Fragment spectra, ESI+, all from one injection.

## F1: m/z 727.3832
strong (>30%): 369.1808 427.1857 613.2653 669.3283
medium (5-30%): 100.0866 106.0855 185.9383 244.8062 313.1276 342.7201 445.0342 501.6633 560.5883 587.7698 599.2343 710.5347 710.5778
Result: By mass alone: 106.0855 C4H12NO2+, 100.0866 C4H10N3+. No formula scored well. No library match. RT = 526 s

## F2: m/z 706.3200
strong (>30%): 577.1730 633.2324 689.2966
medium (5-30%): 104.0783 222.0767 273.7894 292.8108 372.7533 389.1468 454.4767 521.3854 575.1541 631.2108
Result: Neutral losses: NH3 to 689.2966. Ranked ion formulas (unconfirmed): C29H57NO14PS+ (61% of fragment height). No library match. RT = 600 s

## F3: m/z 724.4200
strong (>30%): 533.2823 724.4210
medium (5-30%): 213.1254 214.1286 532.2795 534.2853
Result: Ion formula probably C42H57N3NaO6+. The selected precursor is its M+2 isotope peak. RT = 631 s

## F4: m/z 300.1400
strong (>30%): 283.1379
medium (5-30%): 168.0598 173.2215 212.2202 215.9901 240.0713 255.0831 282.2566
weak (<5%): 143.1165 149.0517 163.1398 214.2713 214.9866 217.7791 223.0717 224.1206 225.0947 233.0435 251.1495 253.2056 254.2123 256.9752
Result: Ranked ion formulas (unconfirmed): C18H22NOS+ (30% of fragment height). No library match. RT = 753 s

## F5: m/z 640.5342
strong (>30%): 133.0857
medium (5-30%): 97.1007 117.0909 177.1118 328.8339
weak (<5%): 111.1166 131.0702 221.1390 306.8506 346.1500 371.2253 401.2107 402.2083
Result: [M+NH4]+ of C34H70O9; a weak lead is CCCCCCCCCCCCCCCCCCOCCOCCOCCOCCOCCOCCOCCOCCO or something close to it. Class: Organooxygen compounds. RT = 758 s.
Ranked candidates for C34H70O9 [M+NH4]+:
CCCCCCCCCCCCCCCCCCOCCOCCOCCOCCOCCOCCOCCOCCO 0.64
other 0.36
Peaks:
97.1007 C7H13+
117.0909 C6H13O2+

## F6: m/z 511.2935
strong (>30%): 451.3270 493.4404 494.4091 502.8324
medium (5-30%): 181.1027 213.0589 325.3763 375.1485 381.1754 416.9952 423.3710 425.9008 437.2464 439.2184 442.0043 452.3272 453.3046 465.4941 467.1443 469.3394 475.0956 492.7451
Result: Composition C29H45NaO4P+; not identified further. Another ion of the same compound would help confirm this. RT = 766 s

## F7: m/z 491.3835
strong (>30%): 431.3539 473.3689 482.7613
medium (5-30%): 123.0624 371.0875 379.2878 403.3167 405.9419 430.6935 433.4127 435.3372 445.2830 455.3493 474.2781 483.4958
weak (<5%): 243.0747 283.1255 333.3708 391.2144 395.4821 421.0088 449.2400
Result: Ion formula probably C29H51N2O4+. RT = 890 s

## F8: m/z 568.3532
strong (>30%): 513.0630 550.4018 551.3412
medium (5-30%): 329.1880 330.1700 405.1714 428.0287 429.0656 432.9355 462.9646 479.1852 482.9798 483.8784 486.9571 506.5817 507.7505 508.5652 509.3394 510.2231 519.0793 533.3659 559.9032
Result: Ion formula probably C34H51NO4P+. Another ion of the same compound would help confirm this. Much of the strong signal is not assigned to this ion. RT = 910 s

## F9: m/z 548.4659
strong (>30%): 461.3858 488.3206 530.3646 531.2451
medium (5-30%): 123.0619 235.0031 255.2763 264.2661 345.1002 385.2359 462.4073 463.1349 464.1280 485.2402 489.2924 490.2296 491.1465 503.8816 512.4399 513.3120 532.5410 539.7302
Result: Composition C34H62NO4+; not identified further. This scan alone may not settle the call. Much of the strong signal is not assigned to this ion. RT = 977 s

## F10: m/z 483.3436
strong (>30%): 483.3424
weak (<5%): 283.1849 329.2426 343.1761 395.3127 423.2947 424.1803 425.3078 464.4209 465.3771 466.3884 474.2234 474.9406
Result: Composition C29H48NaO4+; not identified further. Another ion of the same compound would help confirm this. RT = 1016 s

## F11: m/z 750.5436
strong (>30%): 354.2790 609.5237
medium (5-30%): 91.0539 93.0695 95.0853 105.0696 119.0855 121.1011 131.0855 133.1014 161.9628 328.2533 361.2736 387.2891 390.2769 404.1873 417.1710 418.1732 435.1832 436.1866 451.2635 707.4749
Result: Ion formula probably C43H77NO7P+. Class: Glycerophospholipids. This scan alone may not settle the call. RT = 1196 s.
Peaks:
91.0539 C7H7+
93.0695 C7H9+
95.0853 C7H11+
105.0696 C8H9+
119.0855 C9H11+
121.1011 C9H13+
131.0855 C10H11+
133.1014 C10H13+
354.2790 C24H36NO+
361.2736 C23H37O3+
387.2891 C25H39O3+
390.2769 C20H41NO4P+
609.5237 C41H69O3+

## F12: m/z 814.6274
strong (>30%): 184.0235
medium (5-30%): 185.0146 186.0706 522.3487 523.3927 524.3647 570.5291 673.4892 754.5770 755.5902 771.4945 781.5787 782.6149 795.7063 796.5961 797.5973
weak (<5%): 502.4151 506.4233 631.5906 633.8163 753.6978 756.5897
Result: Likely formula C46H88NO8P ([M+H]+, ion C46H89NO8P+). Class: Glycerophospholipids. This scan alone may not settle the call. RT = 1256 s.
Peaks:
184.0235 C7H6NO5+
523.3927 C31H56O4P+
754.5770 C43H81NO7P+
796.5961 C46H85O8P+•

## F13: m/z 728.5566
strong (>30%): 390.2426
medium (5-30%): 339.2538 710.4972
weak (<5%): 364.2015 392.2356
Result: Composition C41H79NO7P+; not identified further. This scan alone may not settle the call. RT = 1313 s

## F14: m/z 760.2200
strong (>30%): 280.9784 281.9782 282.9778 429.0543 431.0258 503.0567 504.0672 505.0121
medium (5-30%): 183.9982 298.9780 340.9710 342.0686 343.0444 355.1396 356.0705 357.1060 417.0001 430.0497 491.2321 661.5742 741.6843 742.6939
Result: Reads as siloxane background ion. This scan alone may not settle the call. RT = 1362 s

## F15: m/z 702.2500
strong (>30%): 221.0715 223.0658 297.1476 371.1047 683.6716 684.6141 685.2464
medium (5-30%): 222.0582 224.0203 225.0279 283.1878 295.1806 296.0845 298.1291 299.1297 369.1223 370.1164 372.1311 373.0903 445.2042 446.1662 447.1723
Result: No formula scored well. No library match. RT = 1385 s

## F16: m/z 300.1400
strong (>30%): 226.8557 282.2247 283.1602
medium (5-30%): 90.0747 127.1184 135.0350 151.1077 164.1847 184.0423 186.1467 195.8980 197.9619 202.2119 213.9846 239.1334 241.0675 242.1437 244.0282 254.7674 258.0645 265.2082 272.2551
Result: Neutral losses: C3H9N to 241.0675. By mass alone: 151.1077 C5H15N2O3+. No formula scored well. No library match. RT = 1441 s

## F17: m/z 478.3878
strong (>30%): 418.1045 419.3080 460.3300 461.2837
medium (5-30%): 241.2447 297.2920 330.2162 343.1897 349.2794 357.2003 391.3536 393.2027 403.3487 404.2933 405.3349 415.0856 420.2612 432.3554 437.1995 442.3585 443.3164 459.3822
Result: Ion formula probably C29H52NO4+. Much of the strong signal is not assigned to this ion. RT = 1458 s

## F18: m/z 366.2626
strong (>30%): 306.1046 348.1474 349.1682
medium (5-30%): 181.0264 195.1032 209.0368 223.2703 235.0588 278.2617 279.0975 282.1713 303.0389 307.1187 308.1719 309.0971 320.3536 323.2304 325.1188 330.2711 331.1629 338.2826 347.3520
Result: Ion formula probably C21H36NO4+. Much of the strong signal is not assigned to this ion. RT = 1559 s

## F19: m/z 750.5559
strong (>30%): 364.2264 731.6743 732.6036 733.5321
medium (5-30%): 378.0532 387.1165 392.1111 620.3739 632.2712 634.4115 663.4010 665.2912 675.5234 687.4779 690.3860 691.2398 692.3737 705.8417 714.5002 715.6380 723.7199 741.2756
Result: Neutral losses: NH3 to 733.5321, C2H5NO2 to 675.5234. No formula scored well. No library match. RT = 1602 s

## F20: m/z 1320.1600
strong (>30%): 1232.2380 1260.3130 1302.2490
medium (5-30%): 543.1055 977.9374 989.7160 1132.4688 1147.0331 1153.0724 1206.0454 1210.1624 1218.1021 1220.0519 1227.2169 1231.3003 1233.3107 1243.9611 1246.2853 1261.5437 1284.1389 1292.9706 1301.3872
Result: Ion formula probably C90H152NaO4+. Another ion of the same compound would help confirm this. RT = 1700 s

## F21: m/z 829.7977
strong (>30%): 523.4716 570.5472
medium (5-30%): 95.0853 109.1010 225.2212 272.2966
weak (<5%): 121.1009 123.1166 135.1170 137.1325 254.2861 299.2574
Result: By mass alone: 109.1010 C8H13+, 95.0853 C7H11+. No formula scored well. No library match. RT = 1710 s

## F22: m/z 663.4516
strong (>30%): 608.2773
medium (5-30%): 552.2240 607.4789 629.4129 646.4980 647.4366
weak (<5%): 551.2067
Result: Composition C42H64O4P+; not identified further. This scan alone may not settle the call. Much of the strong signal is not assigned to this ion. RT = 1782 s

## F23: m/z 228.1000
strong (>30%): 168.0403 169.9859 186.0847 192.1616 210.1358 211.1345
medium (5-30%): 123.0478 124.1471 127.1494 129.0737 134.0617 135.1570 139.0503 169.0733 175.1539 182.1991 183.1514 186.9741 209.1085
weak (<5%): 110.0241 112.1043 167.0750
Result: No formula scored well. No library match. RT = 1831 s

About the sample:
MS platform: LTQ Velos ETD
Sample: method: lipidomics LC-MS/MS positive mode; run type: pooled QC
Data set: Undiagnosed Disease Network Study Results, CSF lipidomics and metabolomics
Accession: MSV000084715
